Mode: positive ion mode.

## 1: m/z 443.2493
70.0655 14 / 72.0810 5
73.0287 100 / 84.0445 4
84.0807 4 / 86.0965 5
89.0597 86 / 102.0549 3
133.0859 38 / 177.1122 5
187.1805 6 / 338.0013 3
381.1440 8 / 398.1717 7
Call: Tentative formulas, best first: C20H35N4O7+ (score 0.12, explains 86%). By mass alone: 89.0597 C4H9O2+, 73.0287 C3H5O2+, 70.0655 C4H8N+. Often a marker: 89.0597 (polyethylene glycol unit); isomers are possible. Retention time: 0.8 min.

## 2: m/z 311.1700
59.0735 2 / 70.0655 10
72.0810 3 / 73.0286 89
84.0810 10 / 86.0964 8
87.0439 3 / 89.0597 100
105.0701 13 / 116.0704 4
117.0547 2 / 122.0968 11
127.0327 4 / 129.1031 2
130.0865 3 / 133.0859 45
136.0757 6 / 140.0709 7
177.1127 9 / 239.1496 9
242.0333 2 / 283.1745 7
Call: Tentative formulas, best first: C14H23N4O4+ (score 0.14, explains 93%). By mass alone: 140.0709 C7H10NO2+, 122.0968 C8H12N+, 105.0701 C8H9+, 89.0597 C4H9O2+, 86.0964 C5H12N+, 84.0810 C5H10N+, 73.0286 C3H5O2+, 70.0655 C4H8N+. Often a marker: 89.0597 (polyethylene glycol unit); isomers are possible. Retention time: 0.7 min.

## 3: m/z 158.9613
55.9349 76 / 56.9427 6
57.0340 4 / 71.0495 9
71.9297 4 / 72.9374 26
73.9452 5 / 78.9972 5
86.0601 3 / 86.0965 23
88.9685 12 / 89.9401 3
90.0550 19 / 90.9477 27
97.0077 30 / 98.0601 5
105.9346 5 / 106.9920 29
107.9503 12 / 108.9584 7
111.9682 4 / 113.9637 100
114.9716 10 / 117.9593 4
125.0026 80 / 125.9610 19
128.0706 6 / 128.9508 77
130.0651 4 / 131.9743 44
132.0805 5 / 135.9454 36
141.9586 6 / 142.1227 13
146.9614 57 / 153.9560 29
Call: Reads as inorganic or metal-containing ion. Retention time: 0.8 min.

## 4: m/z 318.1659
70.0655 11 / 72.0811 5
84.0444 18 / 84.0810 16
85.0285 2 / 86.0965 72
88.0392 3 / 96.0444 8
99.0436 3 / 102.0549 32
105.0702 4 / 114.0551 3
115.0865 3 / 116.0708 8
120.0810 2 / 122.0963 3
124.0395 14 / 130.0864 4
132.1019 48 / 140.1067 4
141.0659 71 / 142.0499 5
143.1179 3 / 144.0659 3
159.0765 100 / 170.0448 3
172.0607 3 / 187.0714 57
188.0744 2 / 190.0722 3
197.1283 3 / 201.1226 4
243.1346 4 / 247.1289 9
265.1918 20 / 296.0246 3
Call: Tentatively Gly-Glu-Leu, CC(C)CC(NC(=O)C(CCC(=O)O)NC(=O)CN)C(=O)O or a related isomer (C13H23N3O6, [M+H]+). Class: Carboxylic acids and derivatives. Retention time: 0.7 min.
Peaks: 70.0655 C4H8N+; 72.0811 C4H10N+; 84.0444 C4H6NO+; 84.0810 C5H10N+; 86.0965 C5H12N+; 96.0444 C5H6NO+; 102.0549 C4H8NO2+; 105.0702 C8H9+; 116.0708 C5H10NO2+; 124.0395 C6H6NO2+; 132.1019 C6H14NO2+; 140.1067 C8H14NO+; 141.0659 C6H9N2O2+; 142.0499 C6H8NO3+; 159.0765 C6H11N2O3+; 187.0714 C7H11N2O4+; 201.1226 C9H17N2O3+; 247.1289 C10H19N2O5+ (loss of C3H5NO)
Candidates for C13H23N3O6 [M+H]+, with the chance of each: 33% Gly-Glu-Leu, CC(C)CC(NC(=O)C(CCC(=O)O)NC(=O)CN)C(=O)O; 9% Gly-Glu-Ile, CCC(C)C(NC(=O)C(CCC(=O)O)NC(=O)CN)C(=O)O; 58% other

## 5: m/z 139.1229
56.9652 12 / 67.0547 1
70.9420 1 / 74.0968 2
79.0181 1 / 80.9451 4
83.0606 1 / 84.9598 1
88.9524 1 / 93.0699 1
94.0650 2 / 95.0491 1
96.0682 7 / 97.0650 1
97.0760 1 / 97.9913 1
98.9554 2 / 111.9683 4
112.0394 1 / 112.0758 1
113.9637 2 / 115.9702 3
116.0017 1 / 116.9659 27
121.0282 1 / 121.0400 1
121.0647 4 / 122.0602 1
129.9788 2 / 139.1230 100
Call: The ion is C8H15N2+. This scan alone may not settle the call. Retention time: 0.8 min.

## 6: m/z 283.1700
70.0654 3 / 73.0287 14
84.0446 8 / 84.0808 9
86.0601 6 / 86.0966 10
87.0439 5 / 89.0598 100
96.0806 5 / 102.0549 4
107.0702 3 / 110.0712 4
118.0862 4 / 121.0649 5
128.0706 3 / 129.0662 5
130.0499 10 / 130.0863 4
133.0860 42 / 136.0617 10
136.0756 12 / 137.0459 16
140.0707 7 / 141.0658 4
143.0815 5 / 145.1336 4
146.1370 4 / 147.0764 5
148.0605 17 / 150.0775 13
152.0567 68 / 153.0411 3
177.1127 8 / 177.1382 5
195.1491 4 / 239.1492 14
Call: By mass alone: 96.0806 C6H10N+, 89.0598 C4H9O2+, 87.0439 C4H7O2+, 86.0966 C5H12N+, 84.0808 C5H10N+, 73.0287 C3H5O2+. Often a marker: 89.0598 (polyethylene glycol unit); isomers are possible. Retention time: 0.3 min.

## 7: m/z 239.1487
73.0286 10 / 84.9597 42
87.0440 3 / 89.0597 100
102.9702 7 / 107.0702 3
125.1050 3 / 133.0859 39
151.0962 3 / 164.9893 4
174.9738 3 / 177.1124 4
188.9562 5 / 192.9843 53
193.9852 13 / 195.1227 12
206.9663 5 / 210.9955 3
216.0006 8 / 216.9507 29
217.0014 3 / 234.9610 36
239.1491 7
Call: Likely pentaethylene glycol, OCCOCCOCCOCCOCCO (C10H22O6, [M+H]+). Some main peaks are unassigned, so the spectrum may be mixed. Retention time: 0.2 min.

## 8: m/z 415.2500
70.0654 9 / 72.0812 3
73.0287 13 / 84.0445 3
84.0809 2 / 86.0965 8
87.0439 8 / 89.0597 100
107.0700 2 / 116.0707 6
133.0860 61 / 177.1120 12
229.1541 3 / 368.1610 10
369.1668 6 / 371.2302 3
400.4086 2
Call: By mass alone: 116.0707 C5H10NO2+, 89.0597 C4H9O2+, 87.0439 C4H7O2+, 86.0965 C5H12N+, 73.0287 C3H5O2+, 70.0654 C4H8N+. Often a marker: 89.0597 (polyethylene glycol unit); isomers are possible. Retention time: 0.8 min.

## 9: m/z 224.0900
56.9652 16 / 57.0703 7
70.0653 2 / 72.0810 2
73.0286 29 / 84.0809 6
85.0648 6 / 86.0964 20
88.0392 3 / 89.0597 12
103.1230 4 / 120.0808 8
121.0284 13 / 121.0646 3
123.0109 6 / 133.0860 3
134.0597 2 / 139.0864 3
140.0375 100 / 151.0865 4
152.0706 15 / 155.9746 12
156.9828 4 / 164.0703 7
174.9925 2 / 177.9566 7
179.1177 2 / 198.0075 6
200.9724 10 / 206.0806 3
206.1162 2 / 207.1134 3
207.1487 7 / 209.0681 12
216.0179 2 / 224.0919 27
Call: Ion formula probably C11H14NO4+. This scan alone may not settle the call. Retention time: 0.6 min.

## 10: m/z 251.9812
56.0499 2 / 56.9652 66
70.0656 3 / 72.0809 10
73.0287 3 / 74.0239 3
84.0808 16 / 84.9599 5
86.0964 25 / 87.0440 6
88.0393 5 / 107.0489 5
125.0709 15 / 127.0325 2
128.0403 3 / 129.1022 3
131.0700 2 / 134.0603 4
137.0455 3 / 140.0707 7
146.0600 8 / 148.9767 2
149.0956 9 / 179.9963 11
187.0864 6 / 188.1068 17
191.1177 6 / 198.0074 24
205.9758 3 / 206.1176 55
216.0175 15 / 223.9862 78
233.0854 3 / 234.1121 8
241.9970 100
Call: Losses from the precursor: CO to 223.9862. Retention time: 0.6 min.

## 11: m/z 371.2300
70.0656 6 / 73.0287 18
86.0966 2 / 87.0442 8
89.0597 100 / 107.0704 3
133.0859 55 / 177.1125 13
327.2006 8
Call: [M+H]+ of C16H34O9; probably Octaethylene glycol, OCCOCCOCCOCCOCCOCCOCCOCCO or a near isomer. Retention time: 0.8 min.
Peaks: 73.0287 C3H5O2+; 87.0442 C4H7O2+; 89.0597 C4H9O2+; 133.0859 C6H13O3+; 177.1125 C8H17O4+; 327.2006 C14H31O8+ (loss of C2H4O)
Candidates for C16H34O9 [M+H]+, with the chance of each: 46% Octaethylene glycol, OCCOCCOCCOCCOCCOCCOCCOCCO; 54% other

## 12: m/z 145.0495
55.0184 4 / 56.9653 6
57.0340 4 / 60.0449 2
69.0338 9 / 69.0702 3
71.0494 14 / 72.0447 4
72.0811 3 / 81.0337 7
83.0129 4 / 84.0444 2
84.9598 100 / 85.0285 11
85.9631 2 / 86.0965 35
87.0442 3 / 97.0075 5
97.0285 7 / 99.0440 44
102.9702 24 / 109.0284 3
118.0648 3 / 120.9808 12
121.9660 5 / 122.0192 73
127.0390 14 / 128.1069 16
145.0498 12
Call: Losses from the precursor: H2O to 127.0390, CH2O2 to 99.0440, C2H4O2 to 85.0285, C2H2O3 to 71.0494. By mass alone: 85.0285 C4H5O2+, 81.0337 C5H5O+, 71.0494 C4H7O+, 69.0338 C4H5O+. Retention time: 0.8 min.

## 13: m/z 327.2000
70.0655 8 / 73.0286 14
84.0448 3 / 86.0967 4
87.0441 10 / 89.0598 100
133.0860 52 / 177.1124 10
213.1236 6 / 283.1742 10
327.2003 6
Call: Likely heptaethylene glycol, OCCOCCOCCOCCOCCOCCOCCO (C14H30O8, [M+H]+). Class: Organooxygen compounds. Retention time: 0.8 min.
Peaks: 73.0286 C3H5O2+; 87.0441 C4H7O2+; 89.0598 C4H9O2+ from *CCOCCO; 133.0860 C6H13O3+ from *CCOCCOCCO; 177.1124 C8H17O4+ from *CCOCCOCCOCCO; 283.1742 C12H27O7+ (loss of C2H4O); 327.2003 C14H31O8+ precursor
Candidates for C14H30O8 [M+H]+, with the chance of each: 73% heptaethylene glycol, OCCOCCOCCOCCOCCOCCOCCO; 27% other

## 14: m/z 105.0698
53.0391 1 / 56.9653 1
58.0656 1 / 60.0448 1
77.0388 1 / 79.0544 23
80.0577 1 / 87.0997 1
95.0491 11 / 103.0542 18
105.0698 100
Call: The ion is C8H9+. Retention time: 0.6 min.

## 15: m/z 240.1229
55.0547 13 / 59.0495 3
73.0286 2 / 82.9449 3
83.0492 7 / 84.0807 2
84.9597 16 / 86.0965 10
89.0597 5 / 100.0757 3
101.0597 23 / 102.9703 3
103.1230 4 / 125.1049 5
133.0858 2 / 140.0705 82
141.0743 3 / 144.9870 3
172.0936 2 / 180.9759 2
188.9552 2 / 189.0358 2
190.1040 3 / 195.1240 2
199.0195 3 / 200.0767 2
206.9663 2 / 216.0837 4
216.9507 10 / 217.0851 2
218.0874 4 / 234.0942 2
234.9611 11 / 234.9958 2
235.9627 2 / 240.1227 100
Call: Ion formula probably C12H18NO4+. Retention time: 0.3 min.
Peaks: 55.0547 C4H7+; 83.0492 C5H7O+; 86.0965 C5H12N+; 89.0597 C4H9O2+; 100.0757 C5H10NO+; 101.0597 C5H9O2+; 140.0705 C7H10NO2+; 240.1227 C12H18NO4+ precursor

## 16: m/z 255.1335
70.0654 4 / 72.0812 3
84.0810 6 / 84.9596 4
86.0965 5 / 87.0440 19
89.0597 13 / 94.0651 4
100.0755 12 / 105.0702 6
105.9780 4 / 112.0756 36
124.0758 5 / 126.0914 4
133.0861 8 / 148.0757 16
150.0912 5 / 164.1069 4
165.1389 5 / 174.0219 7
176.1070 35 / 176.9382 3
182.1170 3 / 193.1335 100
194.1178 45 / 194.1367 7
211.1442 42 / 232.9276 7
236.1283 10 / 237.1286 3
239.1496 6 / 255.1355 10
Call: Ion formula probably C12H19N2O4+. This ion alone may not settle the call. Retention time: 0.6 min.
Peaks: 70.0654 C4H8N+; 84.0810 C5H10N+; 86.0965 C5H12N+; 87.0440 C4H7O2+; 89.0597 C4H9O2+; 94.0651 C6H8N+; 100.0755 C5H10NO+; 105.0702 C8H9+; 112.0756 C6H10NO+; 124.0758 C7H10NO+; 133.0861 C6H13O3+; 148.0757 C9H10NO+; 150.0912 C9H12NO+; 165.1389 C10H17N2+ (loss of C2H2O4); 176.1070 C11H14NO+ (loss of CH5NO3); 193.1335 C11H17N2O+ (loss of CH2O3); 194.1178 C11H16NO2+ (loss of CH3NO2); 211.1442 C11H19N2O2+ (loss of CO2); 255.1355 C12H19N2O4+ precursor

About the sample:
Source given for the study: environmental samples
Instrument: Q Exactive
Preparation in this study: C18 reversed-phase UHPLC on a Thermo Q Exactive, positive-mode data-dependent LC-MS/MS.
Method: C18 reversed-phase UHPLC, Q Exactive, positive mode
Dataset: EMP 500 Metabolomics
